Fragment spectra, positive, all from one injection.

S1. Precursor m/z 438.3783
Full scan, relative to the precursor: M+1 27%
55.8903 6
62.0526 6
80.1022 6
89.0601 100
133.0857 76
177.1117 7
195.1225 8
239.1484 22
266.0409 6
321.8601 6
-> Ion C23H52NO6+, likely [M+NH4]+ of C23H48O6; structure open. Class: Organooxygen compounds. RT 15.0 min. Collision energy 30.
Possible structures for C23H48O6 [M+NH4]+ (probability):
- 2-[2-[2-[2-(2-tridecoxyethoxy)ethoxy]ethoxy]ethoxy]ethanol, CCCCCCCCCCCCCOCCOCCOCCOCCOCCO (0.13)
- CCCCCCCCCCCC(C)OCCOCCOCCOCCOCCO (in silico) (0.08)
- CCCCCCCC(CCCCC)OCCOCCOCCOCCOCCO (0.03)
- none of these (0.76)
Fragment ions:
- 239.1484 = C10H23O6+ (C13H29N lost)
- 195.1225 = C8H19O5+

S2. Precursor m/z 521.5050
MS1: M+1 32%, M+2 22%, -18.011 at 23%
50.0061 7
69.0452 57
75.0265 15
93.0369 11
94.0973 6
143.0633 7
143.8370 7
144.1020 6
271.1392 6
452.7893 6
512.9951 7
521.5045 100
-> Ranked ion formulas (unconfirmed): C33H65N2O2+, score 0.10. Small ions: 144.1020 C7H14NO2+, 69.0452 C3H5N2+. RT 15.0 min. Collision energy 30.

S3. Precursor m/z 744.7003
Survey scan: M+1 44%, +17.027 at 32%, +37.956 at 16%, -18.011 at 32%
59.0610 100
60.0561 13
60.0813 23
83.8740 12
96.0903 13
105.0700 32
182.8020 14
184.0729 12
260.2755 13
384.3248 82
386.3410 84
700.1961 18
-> Small ions: 105.0700 C8H9+, 60.0813 C3H10N+. RT 15.0 min. Collision energy 30.

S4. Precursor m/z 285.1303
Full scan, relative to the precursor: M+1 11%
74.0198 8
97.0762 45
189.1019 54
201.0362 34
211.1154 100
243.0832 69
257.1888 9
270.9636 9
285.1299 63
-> Losses from the precursor: C3H6 to 243.0832. RT 15.0 min. Collision energy 30.

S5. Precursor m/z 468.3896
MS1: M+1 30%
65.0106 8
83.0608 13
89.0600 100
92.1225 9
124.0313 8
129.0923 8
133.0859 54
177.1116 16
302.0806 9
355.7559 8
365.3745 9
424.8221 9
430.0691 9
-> Tentatively Hexaethylene glycol monododecyl ether, CCCCCCCCCCCCOCCOCCOCCOCCOCCOCCO or a related isomer (C24H50O7, [M+NH4]+). Class: Organooxygen compounds. RT 15.0 min. Collision energy 30.
Possible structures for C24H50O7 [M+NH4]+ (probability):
- Hexaethylene glycol monododecyl ether, CCCCCCCCCCCCOCCOCCOCCOCCOCCOCCO (0.27)
- none of these (0.73)

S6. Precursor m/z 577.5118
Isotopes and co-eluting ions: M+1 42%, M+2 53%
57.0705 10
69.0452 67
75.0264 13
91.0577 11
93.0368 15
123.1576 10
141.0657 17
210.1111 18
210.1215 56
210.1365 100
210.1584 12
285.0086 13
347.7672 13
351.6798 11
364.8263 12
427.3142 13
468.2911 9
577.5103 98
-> Small ions: 141.0657 C6H9N2O2+, 69.0452 C3H5N2+. RT 15.0 min. Collision energy 30.

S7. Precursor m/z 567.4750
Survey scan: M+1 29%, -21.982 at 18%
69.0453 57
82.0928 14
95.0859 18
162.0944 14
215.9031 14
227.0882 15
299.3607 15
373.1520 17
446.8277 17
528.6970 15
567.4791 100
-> Small ions: 95.0859 C7H11+, 69.0453 C3H5N2+. RT 15.0 min. Collision energy 30.

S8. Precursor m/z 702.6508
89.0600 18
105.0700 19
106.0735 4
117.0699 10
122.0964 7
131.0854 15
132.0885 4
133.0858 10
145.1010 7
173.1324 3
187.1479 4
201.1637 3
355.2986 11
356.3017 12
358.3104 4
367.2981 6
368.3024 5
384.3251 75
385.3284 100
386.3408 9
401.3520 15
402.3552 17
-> Small ions: 145.1010 C11H13+, 133.0858 C6H13O3+, 131.0854 C10H11+, 122.0964 C8H12N+, 117.0699 C9H9+, 105.0700 C8H9+, 89.0600 C4H9O2+. The spectrum may be mixed. RT 15.0 min. Collision energy 30.

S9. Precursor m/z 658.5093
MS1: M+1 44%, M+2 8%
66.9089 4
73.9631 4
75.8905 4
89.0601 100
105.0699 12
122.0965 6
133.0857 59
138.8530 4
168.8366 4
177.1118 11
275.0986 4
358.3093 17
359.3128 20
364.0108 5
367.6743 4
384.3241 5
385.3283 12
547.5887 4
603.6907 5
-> Ion C33H72NO11+, likely [M+NH4]+ of C33H68O11; structure open. Class: Organooxygen compounds. RT 15.0 min. Collision energy 30.
Possible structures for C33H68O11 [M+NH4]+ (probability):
- C13-Alcohol-10-ethoxylate, CCCCCCCCCCCCCOCCOCCOCCOCCOCCOCCOCCOCCOCCOCCO (0.30)
- CC(C)CCCCCCCCCCOCCOCCOCCOCCOCCOCCOCCOCCOCCOCCO (0.04)
- none of these (0.66)
Fragment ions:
- 177.1118 = C8H17O4+
- 133.0857 = C6H13O3+
- 105.0699 = C8H9+
- 89.0601 = C4H9O2+

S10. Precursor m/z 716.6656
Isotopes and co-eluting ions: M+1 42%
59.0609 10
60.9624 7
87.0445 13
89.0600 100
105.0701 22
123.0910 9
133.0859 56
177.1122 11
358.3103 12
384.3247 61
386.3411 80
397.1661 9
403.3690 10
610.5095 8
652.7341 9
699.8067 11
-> Small ions: 133.0859 C6H13O3+, 105.0701 C8H9+, 89.0600 C4H9O2+, 87.0445 C4H7O2+, 59.0609 C2H7N2+. RT 15.0 min. Collision energy 30.

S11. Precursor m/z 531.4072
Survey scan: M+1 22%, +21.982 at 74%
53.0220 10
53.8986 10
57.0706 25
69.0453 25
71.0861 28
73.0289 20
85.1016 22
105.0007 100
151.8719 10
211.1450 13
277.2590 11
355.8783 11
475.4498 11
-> Tentative composition C30H59O5S+. RT 15.0 min. Collision energy 30.
Possible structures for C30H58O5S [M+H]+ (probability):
- Didodecyl 3,3'-sulphinylbispropionate, CCCCCCCCCCCCOC(=O)CC[S+]([O-])CCC(=O)OCCCCCCCCCCCC (0.14)
- CCCCCCCCCCCCOC(=O)CCSCCC(=O)OCCCCCCCCCCCCO (in silico) (0.03)
- none of these (0.83)
Fragment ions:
- 105.0007 = C3H5O2S+
- 85.1016 = C6H13+
- 73.0289 = C3H5O2+
- 71.0861 = C5H11+
- 57.0706 = C4H9+

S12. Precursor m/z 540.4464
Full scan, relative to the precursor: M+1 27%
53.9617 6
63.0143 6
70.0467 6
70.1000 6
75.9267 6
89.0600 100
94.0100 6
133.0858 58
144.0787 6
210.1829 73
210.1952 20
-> Tentative composition C28H62NO8+. RT 15.0 min. Collision energy 30.
Possible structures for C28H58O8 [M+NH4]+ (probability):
- CCCCCCCCCCCCCCOCCOCCOCCOCCOCCOCCOCCO (0.39)
- none of these (0.61)

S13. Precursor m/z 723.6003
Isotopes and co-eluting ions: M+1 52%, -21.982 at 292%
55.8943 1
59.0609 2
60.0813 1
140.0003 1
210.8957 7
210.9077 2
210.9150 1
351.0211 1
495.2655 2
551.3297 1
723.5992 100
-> Small ions: 60.0813 C3H10N+, 59.0609 C2H7N2+. RT 15.0 min. Collision energy 30.

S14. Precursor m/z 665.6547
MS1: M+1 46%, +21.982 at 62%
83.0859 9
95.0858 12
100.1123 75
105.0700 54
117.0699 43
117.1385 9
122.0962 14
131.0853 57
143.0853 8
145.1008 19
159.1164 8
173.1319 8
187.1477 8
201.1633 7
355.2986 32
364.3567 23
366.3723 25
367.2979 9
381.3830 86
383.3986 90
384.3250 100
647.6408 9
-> Ion C42H85N2O3+, likely [M+H]+ of C42H84N2O3; structure open. RT 15.1 min. Collision energy 30.
Possible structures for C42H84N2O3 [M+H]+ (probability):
- CCCCCCCCCCCCCCCCCC(=O)NCCCCCCNC(=O)CCCCCCCCCCC(O)CCCCCC (in silico) (0.11)
- none of these (0.89)
Fragment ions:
- 366.3723 = C24H48NO+
- 364.3567 = C24H46NO+
- 201.1633 = C15H21+
- 187.1477 = C14H19+
- 173.1319 = C13H17+
- 159.1164 = C12H15+
- 145.1008 = C11H13+
- 143.0853 = C11H11+
- 131.0853 = C10H11+
- 122.0962 = C8H12N+
- 117.1385 = C6H17N2+
- 117.0699 = C9H9+
- 105.0700 = C8H9+
- 100.1123 = C6H14N+
- 95.0858 = C7H11+
- 83.0859 = C6H11+

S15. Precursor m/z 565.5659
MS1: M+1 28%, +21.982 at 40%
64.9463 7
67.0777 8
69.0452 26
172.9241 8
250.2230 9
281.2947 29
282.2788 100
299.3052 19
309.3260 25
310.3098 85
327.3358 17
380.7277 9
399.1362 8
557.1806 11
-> Tentatively N-[2-(hexadecanoylamino)ethyl]octadecanamide, CCCCCCCCCCCCCCCCCC(=O)NCCNC(=O)CCCCCCCCCCCCCCC or a related isomer (C36H72N2O2, [M+H]+). RT 15.0 min. Collision energy 30.
Possible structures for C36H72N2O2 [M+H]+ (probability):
- N-[2-(hexadecanoylamino)ethyl]octadecanamide, CCCCCCCCCCCCCCCCCC(=O)NCCNC(=O)CCCCCCCCCCCCCCC (0.63)
- none of these (0.37)
Fragment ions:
- 310.3098 = C20H40NO+
- 309.3260 = C20H41N2+
- 299.3052 = C18H39N2O+
- 282.2788 = C18H36NO+
- 281.2947 = C18H37N2+
- 69.0452 = C3H5N2+

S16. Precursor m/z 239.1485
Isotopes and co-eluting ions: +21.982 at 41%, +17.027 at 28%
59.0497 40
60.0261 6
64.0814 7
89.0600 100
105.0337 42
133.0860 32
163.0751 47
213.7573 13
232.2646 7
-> Tentatively pentaethylene glycol, OCCOCCOCCOCCOCCO or a related isomer (C10H22O6, [M+H]+). RT 15.0 min. Collision energy 30.
Possible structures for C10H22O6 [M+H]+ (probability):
- pentaethylene glycol, OCCOCCOCCOCCOCCO (0.26)
- none of these (0.74)
Fragment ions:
- 133.0860 = C6H13O3+ (C4H10O3 lost)
- 105.0337 = C7H5O+ (C3H18O5 lost)
- 89.0600 = C4H9O2+ (C6H14O4 lost)
- 59.0497 = C3H7O+ (C7H16O5 lost)

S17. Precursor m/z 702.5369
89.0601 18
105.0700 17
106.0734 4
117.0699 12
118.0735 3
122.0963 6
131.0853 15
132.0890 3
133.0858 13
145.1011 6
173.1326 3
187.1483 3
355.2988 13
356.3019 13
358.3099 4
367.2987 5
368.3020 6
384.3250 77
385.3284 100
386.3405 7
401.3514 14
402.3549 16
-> Small ions: 145.1011 C11H13+, 133.0858 C6H13O3+, 131.0853 C10H11+, 122.0963 C8H12N+, 117.0699 C9H9+, 105.0700 C8H9+, 89.0601 C4H9O2+. The spectrum may be mixed. RT 15.1 min. Collision energy 30.

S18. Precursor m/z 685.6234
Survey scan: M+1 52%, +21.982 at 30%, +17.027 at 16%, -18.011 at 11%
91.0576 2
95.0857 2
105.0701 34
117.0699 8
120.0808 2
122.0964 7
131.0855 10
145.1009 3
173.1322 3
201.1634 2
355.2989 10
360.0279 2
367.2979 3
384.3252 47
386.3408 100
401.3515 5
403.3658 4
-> Tentative composition C44H81N2O3+. RT 15.0 min. Collision energy 30.

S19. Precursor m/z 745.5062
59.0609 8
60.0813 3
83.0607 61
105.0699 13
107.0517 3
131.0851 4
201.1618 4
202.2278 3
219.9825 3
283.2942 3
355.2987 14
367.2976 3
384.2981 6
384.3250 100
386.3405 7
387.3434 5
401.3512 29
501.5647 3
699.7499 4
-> Ranked ion formulas (unconfirmed): C36H69N6O10+, score 0.10. Small ions: 105.0699 C8H9+, 83.0607 C4H7N2+, 59.0609 C2H7N2+. The spectrum may be mixed. RT 15.1 min. Collision energy 30.

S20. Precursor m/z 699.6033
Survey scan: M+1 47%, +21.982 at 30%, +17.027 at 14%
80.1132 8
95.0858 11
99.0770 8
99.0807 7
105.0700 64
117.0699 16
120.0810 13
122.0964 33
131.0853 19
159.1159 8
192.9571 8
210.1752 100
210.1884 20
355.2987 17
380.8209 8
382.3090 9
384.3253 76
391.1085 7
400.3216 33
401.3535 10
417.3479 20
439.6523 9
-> Tentative composition C44H79N2O4+. RT 15.0 min. Collision energy 30.
Possible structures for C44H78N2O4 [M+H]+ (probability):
- CCCCCCC(O)CC=CCCCCCCCC(=O)NCc1cccc(CNC(=O)CCCCCCCCCCC(O)CCCCCC)c1 (in silico) (0.15)
- none of these (0.85)
Fragment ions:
- 417.3479 = C26H45N2O2+
- 401.3535 = C26H45N2O+
- 400.3216 = C26H42NO2+
- 384.3253 = C26H42NO+
- 131.0853 = C10H11+
- 122.0964 = C8H12N+
- 120.0810 = C8H10N+
- 117.0699 = C9H9+
- 105.0700 = C8H9+
- 99.0807 = C6H11O+
- 95.0858 = C7H11+

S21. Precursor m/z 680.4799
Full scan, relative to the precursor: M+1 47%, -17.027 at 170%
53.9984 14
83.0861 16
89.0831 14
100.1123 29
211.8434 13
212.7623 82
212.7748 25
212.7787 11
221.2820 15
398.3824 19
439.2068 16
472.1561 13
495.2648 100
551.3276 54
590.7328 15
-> Tentative composition C42H67NO4P+. This ion alone may not settle the call. RT 15.0 min. Collision energy 30.

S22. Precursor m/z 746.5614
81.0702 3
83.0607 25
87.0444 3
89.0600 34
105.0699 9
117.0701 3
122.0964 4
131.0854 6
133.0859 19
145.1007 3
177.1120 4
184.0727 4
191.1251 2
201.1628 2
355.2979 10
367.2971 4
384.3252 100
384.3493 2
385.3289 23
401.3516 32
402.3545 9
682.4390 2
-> Tentative composition C37H80NO13+. This spectrum alone may not be enough to confirm it. The spectrum may be mixed. RT 15.0 min. Collision energy 30.

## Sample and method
Instrument: Thermo Q Exactive HF-X Orbitrap
Method: reversed phase C30, polarity switching
Run type: pooled QC
Sample: material: Blood (plasma); sec fraction: QC Pool; chromatography: Reversed phase; Thermo Accucore C30 (150 x 2.1 mm, 2.6 µm); sample source: Plasma VLDL Fraction
Data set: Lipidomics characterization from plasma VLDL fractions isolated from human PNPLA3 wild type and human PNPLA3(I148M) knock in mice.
